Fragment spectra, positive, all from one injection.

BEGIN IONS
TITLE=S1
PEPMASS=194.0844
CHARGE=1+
58.0658 2
59.0499 2
70.0657 2
71.0737 7
72.0815 67 C4H10N+
91.0548 7 C7H7+
123.0113 20 C3H7O3S+ (C4H9N lost)
135.0441 15
141.0216 4
147.0805 14
194.0846 100 C7H16NO3S+ (precursor)
END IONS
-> Ion formula probably C7H16NO3S+. Retention 3.9 min. Energy setting: 35.

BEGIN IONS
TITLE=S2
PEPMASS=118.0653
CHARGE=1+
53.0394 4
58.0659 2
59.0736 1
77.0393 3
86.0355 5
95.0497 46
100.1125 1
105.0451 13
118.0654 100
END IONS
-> Ion formula probably C8H8N+. Retention 3.8 min. Energy setting: 35.

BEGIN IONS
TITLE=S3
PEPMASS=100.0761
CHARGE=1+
55.0550 2 C4H7+ (CH3NO lost)
57.0455 1
57.0706 2 C4H9+ (HNCO lost)
58.0295 1 C2H4NO+ (C3H6 lost)
58.0658 1 C3H8N+ (C2H2O lost)
69.0343 1 C4H5O+ (CH5N lost)
72.0451 7 C3H6NO+ (C2H4 lost)
72.0813 1 C4H10N+ (CO lost)
82.0657 3 C5H8N+ (H2O lost)
83.0247 1
83.0497 3 C5H7O+ (NH3 lost)
83.0861 3
100.0761 100 C5H10NO+ (precursor)
END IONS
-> Ion C5H10NO+, likely [M+H]+ of C5H9NO; structure open. Retention 3.8 min. Energy setting: 35.
Possible structures for C5H9NO [M+H]+ (probability): Butyl isocyanate, CCCCN=C=O (0.17); 4-ethylazetidin-2-one, CCC1CC(=O)N1 (0.07); none of these (0.76)

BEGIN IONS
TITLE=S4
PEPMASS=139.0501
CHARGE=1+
93.0451 2
121.0398 100 C6H5N2O+ (H2O lost)
139.0502 6 C6H7N2O2+ (precursor)
END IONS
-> [M+H]+ of C6H6N2O2, probably Urocanic acid, O=C(O)C=Cc1cnc[nH]1. Retention 3.9 min. Energy setting: 35.
Possible structures for C6H6N2O2 [M+H]+ (probability): Urocanic acid, O=C(O)C=Cc1cnc[nH]1 (0.70); none of these (0.30)

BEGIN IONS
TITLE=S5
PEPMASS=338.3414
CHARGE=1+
55.0550 10 C4H7+
57.0707 19 C4H9+
67.0550 9 C5H7+
69.0706 30 C5H9+
71.0863 16 C5H11+
81.0705 16 C6H9+
83.0861 30 C6H11+
85.1018 8 C6H13+
93.0704 7 C7H9+
95.0860 17 C7H11+
97.0653 8 C6H9O+
97.1017 26 C7H13+
100.0761 10 C5H10NO+
107.0859 6 C8H11+
109.1015 10 C8H13+
111.0808 7 C7H11O+
111.1172 10 C8H15+
114.0917 7 C6H12NO+
121.1014 9 C9H13+
123.1171 6 C9H15+
125.0964 7 C8H13O+
128.1071 6 C7H14NO+
135.1168 11 C10H15+
149.1324 6 C11H17+
163.1482 6 C12H19+
303.3042 13
321.3150 24 C22H41O+ (NH3 lost)
338.3414 100 C22H44NO+ (precursor)
END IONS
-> Probably FA 22:1 amide, C22H43NO, as [M+H]+. Retention 3.8 min. Energy setting: 35.

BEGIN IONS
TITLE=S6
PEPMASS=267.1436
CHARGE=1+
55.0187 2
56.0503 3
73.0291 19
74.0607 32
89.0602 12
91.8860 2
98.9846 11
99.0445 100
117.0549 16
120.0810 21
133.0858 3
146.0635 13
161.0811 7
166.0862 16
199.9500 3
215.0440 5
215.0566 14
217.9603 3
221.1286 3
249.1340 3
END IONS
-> Small ions: 161.0811 C7H13O4+, 120.0810 C8H10N+, 117.0549 C5H9O3+, 99.0445 C5H7O2+, 89.0602 C4H9O2+, 74.0607 C3H8NO+, 73.0291 C3H5O2+. No formula scored well. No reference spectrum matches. The spectrum may be mixed. Retention 3.8 min. Energy setting: 35.

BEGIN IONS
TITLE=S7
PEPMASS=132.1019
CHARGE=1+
70.0659 14 C4H8N+ (C2H6O2 lost)
75.9929 2
86.0969 6 C5H12N+ (CH2O2 lost)
88.0762 27 C4H10NO+ (C2H4O lost)
91.0296 3
114.0916 10 C6H12NO+ (H2O lost)
132.1020 100 C6H14NO2+ (precursor)
END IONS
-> Likely 4-(2-Hydroxyethyl)morpholine, OCCN1CCOCC1 or a close isomer (C6H13NO2, [M+H]+). Retention 3.9 min. Energy setting: 35.
Possible structures for C6H13NO2 [M+H]+ (probability): 4-(2-Hydroxyethyl)morpholine, OCCN1CCOCC1 (0.38); none of these (0.62)

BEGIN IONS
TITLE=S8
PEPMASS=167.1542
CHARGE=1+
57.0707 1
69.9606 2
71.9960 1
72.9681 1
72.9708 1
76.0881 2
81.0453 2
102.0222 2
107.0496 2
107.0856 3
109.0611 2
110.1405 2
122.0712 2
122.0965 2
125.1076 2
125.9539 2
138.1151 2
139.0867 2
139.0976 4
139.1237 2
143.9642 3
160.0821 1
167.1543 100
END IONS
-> Ion formula probably C10H19N2+. This scan alone may not settle the call. Retention 3.7 min. Energy setting: 35.

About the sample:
Instrument: Q Exactive
Preparation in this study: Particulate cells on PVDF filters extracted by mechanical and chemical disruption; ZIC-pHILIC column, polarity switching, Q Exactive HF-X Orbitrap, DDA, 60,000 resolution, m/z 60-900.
Time: 48 hours
Method: HILIC positive mode DDA
Dose: 90 nM
Material: marine particulate matter on filter
Latitude and longitude as deposited: 48.15 N, 123.01 W
Setting: Puget Sound seawater, 8 m depth, summer
Treatment: 13C7,15N-labelled homarine
Title: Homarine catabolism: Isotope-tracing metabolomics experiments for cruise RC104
